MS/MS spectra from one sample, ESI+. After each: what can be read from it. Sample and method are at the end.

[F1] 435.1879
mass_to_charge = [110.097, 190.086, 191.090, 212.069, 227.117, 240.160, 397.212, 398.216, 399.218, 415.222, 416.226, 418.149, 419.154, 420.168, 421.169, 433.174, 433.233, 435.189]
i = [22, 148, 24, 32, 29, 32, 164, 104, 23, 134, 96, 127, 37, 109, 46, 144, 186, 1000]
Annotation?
Ion formula C23H28N2NaO5+; adduct and structure open. Another ion of the same compound would help confirm this. Observed at 16.3 min.

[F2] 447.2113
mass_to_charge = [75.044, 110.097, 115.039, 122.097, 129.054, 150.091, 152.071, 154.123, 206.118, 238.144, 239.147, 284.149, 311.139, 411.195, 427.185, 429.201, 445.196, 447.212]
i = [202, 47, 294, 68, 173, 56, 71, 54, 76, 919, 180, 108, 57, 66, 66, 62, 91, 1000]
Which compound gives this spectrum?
Low-mass fragments fit 122.097 C8H12N+, 115.039 C5H7O3+, 110.097 C7H12N+, 75.044 C3H7O2+. Observed at 16.3 min.

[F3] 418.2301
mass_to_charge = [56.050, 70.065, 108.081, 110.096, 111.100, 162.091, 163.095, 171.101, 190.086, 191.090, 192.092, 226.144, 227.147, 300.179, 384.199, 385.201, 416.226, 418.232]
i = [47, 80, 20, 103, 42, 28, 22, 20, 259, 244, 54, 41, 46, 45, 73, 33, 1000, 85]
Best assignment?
Low-mass fragments fit 110.096 C7H12N+, 70.065 C4H8N+. Observed at 16.3 min.

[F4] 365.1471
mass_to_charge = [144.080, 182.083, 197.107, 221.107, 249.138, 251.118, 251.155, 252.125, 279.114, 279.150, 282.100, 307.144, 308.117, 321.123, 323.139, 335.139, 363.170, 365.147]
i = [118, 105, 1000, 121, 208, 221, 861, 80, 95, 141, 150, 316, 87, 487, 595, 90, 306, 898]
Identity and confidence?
Ion formula probably C21H21N2O4+. A better scan would help confirm this. Observed at 16.3 min.
Annotated peaks: 365.147 C21H21N2O4+ precursor; 335.139 C20H19N2O3+ (loss of CH2O); 323.139 C19H19N2O3+ (loss of C2H2O); 321.123 C19H17N2O3+ (loss of C2H4O); 307.144 C19H19N2O2+ (loss of C2H2O2); 282.100 C16H14N2O3+•; 279.150 C18H19N2O+ (loss of C3H2O3); 279.114 C17H15N2O2+ (loss of C4H6O2); 251.155 C17H19N2+; 251.118 C16H15N2O+; 249.138 C17H17N2+; 221.107 C15H13N2+; 197.107 C13H13N2+; 182.083 C12H10N2+•; 144.080 C10H10N+

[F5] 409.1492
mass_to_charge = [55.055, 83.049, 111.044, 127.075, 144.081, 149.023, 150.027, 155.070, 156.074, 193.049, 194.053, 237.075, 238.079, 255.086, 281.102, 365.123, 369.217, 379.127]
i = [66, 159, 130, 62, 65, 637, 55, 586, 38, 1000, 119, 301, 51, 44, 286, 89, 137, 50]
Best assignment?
Low-mass fragments fit 144.081 C10H10N+, 55.055 C4H7+. Observed at 16.3 min.

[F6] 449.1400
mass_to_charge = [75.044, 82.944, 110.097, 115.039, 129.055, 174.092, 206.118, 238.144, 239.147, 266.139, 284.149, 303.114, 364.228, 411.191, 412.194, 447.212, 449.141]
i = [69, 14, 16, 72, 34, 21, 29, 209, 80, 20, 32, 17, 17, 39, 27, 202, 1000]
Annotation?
Low-mass fragments fit 115.039 C5H7O3+, 110.097 C7H12N+, 75.044 C3H7O2+. Observed at 16.4 min.

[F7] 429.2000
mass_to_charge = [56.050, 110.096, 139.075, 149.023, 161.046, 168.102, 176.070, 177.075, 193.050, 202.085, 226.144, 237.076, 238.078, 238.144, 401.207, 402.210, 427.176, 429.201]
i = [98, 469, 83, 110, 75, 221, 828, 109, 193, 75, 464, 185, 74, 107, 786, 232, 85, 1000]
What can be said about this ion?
Ion formula probably C23H29N2O6+. Observed at 16.4 min.
Annotated peaks: 429.201 C23H29N2O6+ precursor; 401.207 C22H29N2O5+ (loss of CO); 238.144 C13H20NO3+; 237.076 C12H13O5+; 226.144 C12H20NO3+; 202.085 C12H12NO2+; 193.050 C10H9O4+; 176.070 C10H10NO2+; 168.102 C9H14NO2+; 149.023 C8H5O3+; 139.075 C8H11O2+; 110.096 C7H12N+; 56.050 C3H6N+

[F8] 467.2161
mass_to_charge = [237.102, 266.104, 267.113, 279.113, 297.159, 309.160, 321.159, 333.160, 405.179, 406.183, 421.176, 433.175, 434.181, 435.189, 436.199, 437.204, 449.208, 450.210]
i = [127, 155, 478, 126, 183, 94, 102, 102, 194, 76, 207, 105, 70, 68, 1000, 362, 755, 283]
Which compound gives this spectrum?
Neutral losses: C2H6O to 421.176, C6H10O4 to 321.159. Observed at 16.4 min.

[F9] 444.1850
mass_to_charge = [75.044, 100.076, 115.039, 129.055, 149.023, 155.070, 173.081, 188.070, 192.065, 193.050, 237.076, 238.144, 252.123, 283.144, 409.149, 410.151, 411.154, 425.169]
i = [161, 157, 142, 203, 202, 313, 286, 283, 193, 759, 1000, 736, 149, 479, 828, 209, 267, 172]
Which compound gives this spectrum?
Ion C23H27N2O7+, likely [M+H]+ of C23H26N2O7; structure open. What was isolated is the M+1 isotope of that ion. Observed at 16.4 min.

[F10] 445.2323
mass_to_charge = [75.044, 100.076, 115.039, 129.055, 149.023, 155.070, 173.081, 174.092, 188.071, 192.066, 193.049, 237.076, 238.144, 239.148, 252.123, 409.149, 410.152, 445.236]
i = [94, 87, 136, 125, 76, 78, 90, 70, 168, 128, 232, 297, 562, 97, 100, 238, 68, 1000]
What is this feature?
Ion C24H33N2O6+, likely [M+H]+ of C24H32N2O6; structure open. Observed at 16.4 min.
Annotated peaks: 445.236 C24H33N2O6+ precursor; 252.123 C13H18NO4+; 238.144 C13H20NO3+; 237.076 C12H13O5+; 193.049 C10H9O4+; 192.066 C10H10NO3+; 188.071 C11H10NO2+; 174.092 C11H12NO+; 173.081 C8H13O4+; 155.070 C8H11O3+; 149.023 C8H5O3+; 129.055 C6H9O3+; 115.039 C5H7O3+; 100.076 C5H10NO+; 75.044 C3H7O2+

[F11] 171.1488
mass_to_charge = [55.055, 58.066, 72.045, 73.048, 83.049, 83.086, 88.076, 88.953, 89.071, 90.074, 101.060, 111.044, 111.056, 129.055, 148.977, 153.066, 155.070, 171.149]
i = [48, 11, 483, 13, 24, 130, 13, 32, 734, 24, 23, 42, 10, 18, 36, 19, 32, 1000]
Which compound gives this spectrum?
Tentatively 3-Cyclohexyl-1,1-dimethylurea, CN(C)C(=O)NC1CCCCC1 or a related isomer (C9H18N2O, [M+H]+). Observed at 16.4 min.
Ranked candidates for C9H18N2O [M+H]+: 3-Cyclohexyl-1,1-dimethylurea, CN(C)C(=O)NC1CCCCC1, p=0.33; something else, p=0.67
Annotated peaks: 171.149 C9H19N2O+ precursor; 89.071 C3H9N2O+ (loss of C6H10); 83.086 C6H11+ (loss of C3H8N2O); 72.045 C3H6NO+ (loss of C6H13N); 55.055 C4H7+

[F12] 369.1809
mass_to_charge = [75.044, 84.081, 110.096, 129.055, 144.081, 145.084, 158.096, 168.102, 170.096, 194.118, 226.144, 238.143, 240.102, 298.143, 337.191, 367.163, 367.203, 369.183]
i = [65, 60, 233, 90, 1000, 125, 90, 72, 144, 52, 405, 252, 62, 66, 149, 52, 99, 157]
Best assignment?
Ion C21H25N2O4+, likely [M+H]+ of C21H24N2O4; structure open. Observed at 16.4 min.
Annotated peaks: 369.183 C21H25N2O4+ precursor; 298.143 C18H20NO3+ (loss of C3H5NO); 240.102 C15H14NO2+; 238.143 C13H20NO3+; 226.144 C12H20NO3+; 194.118 C11H16NO2+; 170.096 C12H12N+; 168.102 C9H14NO2+; 158.096 C11H12N+; 144.081 C10H10N+; 129.055 C6H9O3+; 110.096 C7H12N+; 84.081 C5H10N+; 75.044 C3H7O2+

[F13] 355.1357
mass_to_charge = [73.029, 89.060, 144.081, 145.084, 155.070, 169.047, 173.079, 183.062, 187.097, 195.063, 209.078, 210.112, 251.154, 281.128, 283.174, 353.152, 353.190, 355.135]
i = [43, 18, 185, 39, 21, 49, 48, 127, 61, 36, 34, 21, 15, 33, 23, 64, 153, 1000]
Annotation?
Ion formula C15H24NaO8+; adduct and structure open. Another ion of the same compound would help confirm this. Observed at 16.4 min.

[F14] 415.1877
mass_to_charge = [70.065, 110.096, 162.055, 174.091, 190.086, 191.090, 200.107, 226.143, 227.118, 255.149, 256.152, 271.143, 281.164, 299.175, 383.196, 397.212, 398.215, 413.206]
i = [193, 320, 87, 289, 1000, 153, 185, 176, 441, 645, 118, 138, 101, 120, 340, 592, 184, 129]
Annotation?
Low-mass fragments fit 110.096 C7H12N+, 70.065 C4H8N+. Observed at 16.5 min.

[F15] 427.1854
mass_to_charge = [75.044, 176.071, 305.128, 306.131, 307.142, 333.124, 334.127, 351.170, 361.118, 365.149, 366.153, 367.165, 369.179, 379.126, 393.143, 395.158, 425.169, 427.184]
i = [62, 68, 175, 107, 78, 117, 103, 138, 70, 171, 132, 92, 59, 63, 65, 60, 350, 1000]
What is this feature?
Ion formula probably C23H27N2O6+. Observed at 16.5 min.
Ranked candidates for C23H26N2O6 [M+H]+: COC(=O)C=C(C)C1=NC2CC3(C(=O)N(OC)c4cc(OC)ccc43)C3CC1C2CO3, p=0.20; CC=C1CN2C3CC45c6ccc(O)cc6NC4(O3)C2CC1C5(COC(C)=O)C(=O)OC, p=0.06; something else, p=0.74
Annotated peaks: 427.184 C23H27N2O6+ precursor; 393.143 C22H21N2O5+ (loss of CH6O); 369.179 C21H25N2O4+ (loss of C2H2O2); 367.165 C21H23N2O4+ (loss of C2H4O2); 365.149 C21H21N2O4+ (loss of C2H6O2); 361.118 C21H17N2O4+ (loss of C2H10O2); 351.170 C21H23N2O3+ (loss of C2H4O3); 334.127 C17H20NO6+ (loss of C6H7N); 333.124 C20H17N2O3+ (loss of C3H10O3); 307.142 C16H21NO5+•; 305.128 C19H17N2O2+; 176.071 C10H10NO2+; 75.044 C3H7O2+

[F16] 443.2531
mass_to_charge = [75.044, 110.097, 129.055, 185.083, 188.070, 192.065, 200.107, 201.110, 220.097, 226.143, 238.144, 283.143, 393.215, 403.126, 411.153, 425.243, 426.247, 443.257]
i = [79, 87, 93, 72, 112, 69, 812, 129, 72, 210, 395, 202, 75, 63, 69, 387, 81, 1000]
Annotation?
Ion formula probably C25H35N2O5+. Observed at 16.5 min.
Annotated peaks: 443.257 C25H35N2O5+ precursor; 425.243 C25H33N2O4+ (loss of H2O); 393.215 C24H29N2O3+ (loss of CH6O2); 283.143 C17H19N2O2+; 238.144 C13H20NO3+; 226.143 C12H20NO3+; 220.097 C12H14NO3+; 200.107 C13H14NO+; 192.065 C10H10NO3+; 188.070 C11H10NO2+; 129.055 C6H9O3+; 110.097 C7H12N+; 75.044 C3H7O2+

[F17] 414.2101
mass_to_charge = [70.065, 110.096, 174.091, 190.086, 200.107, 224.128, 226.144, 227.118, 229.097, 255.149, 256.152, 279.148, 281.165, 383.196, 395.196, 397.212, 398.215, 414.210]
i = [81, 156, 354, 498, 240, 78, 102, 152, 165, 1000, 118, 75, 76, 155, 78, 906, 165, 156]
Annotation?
Ion C23H29N2O5+, likely [M+H]+ of C23H28N2O5; structure open. What was isolated is the M+1 isotope of that ion. Observed at 16.5 min.

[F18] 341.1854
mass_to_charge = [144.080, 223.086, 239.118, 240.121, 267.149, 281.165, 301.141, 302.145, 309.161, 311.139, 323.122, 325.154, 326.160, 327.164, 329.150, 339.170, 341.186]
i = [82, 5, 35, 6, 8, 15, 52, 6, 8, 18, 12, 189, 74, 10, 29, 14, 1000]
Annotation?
Ion C20H25N2O3+, likely [M+H]+ of C20H24N2O3; structure open. Observed at 16.5 min.
Annotated peaks: 341.186 C20H25N2O3+ precursor; 325.154 C19H21N2O3+ (loss of CH4); 311.139 C18H19N2O3+ (loss of C2H6); 309.161 C19H21N2O2+ (loss of CH4O); 281.165 C18H21N2O+ (loss of C2H4O2); 267.149 C17H19N2O+ (loss of C3H6O2); 239.118 C15H15N2O+; 144.080 C10H10N+

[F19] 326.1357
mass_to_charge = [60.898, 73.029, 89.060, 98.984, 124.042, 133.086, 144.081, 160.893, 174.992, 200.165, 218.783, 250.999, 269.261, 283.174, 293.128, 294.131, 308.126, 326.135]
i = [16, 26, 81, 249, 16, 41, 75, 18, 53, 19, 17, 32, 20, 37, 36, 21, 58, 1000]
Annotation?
Ion formula probably C17H21NNaO4+. A better scan would help confirm this. Observed at 16.5 min.
Ranked candidates for C17H21NO4 [M+Na]+: diethyl 2-[(2-methyl-1H-indol-3-yl)methyl]propanedioate, CCOC(=O)C(Cc1c(C)[nH]c2ccccc12)C(=O)OCC, p=0.24; something else, p=0.76
Annotated peaks: 326.135 C17H21NNaO4+ precursor; 308.126 C17H19NNaO3+ (loss of H2O); 144.081 C10H10N+; 73.029 C3H5O2+

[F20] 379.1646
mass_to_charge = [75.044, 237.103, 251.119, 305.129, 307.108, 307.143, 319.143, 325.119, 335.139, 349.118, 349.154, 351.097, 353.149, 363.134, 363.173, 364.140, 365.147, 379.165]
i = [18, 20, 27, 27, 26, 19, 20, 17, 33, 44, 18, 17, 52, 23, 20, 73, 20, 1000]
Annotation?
Neutral losses: CH2O to 349.154, C2H4O2 to 319.143. Low-mass fragments fit 75.044 C3H7O2+. Tentative formulas, best first: C22H23N2O4+ 0.47. Observed at 16.6 min.

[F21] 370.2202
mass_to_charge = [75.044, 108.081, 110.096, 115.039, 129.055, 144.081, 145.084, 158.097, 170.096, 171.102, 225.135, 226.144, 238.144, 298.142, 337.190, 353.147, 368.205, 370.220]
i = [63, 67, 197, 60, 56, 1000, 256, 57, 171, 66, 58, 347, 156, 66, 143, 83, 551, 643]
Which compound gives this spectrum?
[M+H]+ of C22H28N2O3, probably Hirsutine, CCC1CN2CCc3c([nH]c4ccccc34)C2CC1C(=COC)C(=O)OC. What was isolated is the M+1 isotope of that ion. Observed at 16.6 min.

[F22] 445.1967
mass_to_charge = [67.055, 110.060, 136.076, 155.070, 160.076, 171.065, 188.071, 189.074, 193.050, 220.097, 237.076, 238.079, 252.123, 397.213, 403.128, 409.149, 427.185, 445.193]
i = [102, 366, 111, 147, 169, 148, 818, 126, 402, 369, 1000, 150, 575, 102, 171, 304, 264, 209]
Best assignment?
Ion C23H29N2O7+, likely [M+H]+ of C23H28N2O7; structure open. Observed at 16.6 min.
Annotated peaks: 445.193 C23H29N2O7+ precursor; 427.185 C23H27N2O6+ (loss of H2O); 252.123 C13H18NO4+; 237.076 C12H13O5+; 220.097 C12H14NO3+; 193.050 C10H9O4+; 188.071 C11H10NO2+; 171.065 C8H11O4+; 160.076 C10H10NO+; 155.070 C8H11O3+; 136.076 C8H10NO+; 110.060 C6H8NO+; 67.055 C5H7+

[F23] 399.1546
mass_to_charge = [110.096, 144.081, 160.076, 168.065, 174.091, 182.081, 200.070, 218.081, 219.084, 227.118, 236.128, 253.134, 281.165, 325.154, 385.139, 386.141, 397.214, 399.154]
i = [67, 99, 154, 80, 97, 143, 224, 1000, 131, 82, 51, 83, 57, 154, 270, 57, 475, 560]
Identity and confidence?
Ion C21H23N2O6+, likely [M+H]+ of C21H22N2O6; structure open. Observed at 16.6 min.
Annotated peaks: 399.154 C21H23N2O6+ precursor; 385.139 C20H21N2O6+ (loss of CH2); 325.154 C19H21N2O3+ (loss of C2H2O3); 281.165 C18H21N2O+; 253.134 C16H17N2O+; 236.128 C13H18NO3+; 227.118 C14H15N2O+; 218.081 C12H12NO3+; 200.070 C12H10NO2+; 182.081 C9H12NO3+; 174.091 C11H12NO+; 168.065 C8H10NO3+; 160.076 C10H10NO+; 144.081 C10H10N+; 110.096 C7H12N+

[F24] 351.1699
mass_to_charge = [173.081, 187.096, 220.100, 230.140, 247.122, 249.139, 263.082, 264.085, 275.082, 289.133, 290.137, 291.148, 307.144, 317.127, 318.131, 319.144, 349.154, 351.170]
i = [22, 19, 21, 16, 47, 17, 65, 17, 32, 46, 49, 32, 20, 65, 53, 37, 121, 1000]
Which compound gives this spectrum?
Ion formula probably C21H23N2O3+. Observed at 16.6 min.

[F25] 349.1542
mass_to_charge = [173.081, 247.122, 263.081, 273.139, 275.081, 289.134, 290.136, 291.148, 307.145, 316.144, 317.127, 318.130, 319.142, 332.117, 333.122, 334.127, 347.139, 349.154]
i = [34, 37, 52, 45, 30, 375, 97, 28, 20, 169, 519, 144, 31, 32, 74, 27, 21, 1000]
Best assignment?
Ion C21H21N2O3+, likely [M+H]+ of C21H20N2O3; structure open. Observed at 16.6 min.
Annotated peaks: 349.154 C21H21N2O3+ precursor; 333.122 C20H17N2O3+ (loss of CH4); 317.127 C20H17N2O2+ (loss of CH4O); 289.134 C19H17N2O+ (loss of C2H4O2); 275.081 C17H11N2O2+ (loss of C4H10O); 273.139 C19H17N2+ (loss of C2H4O3); 263.081 C16H11N2O2+ (loss of C5H10O); 247.122 C17H15N2+

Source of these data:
Organism or sample type: Mitragyna speciosa
MS platform: Q Exactive Plus
Material: leaf
Strain: red vein
Method: positive mode, Q Exactive Plus
Project: Mitragyna speciosa alkaloid fraction from MeOH crude extract
Repository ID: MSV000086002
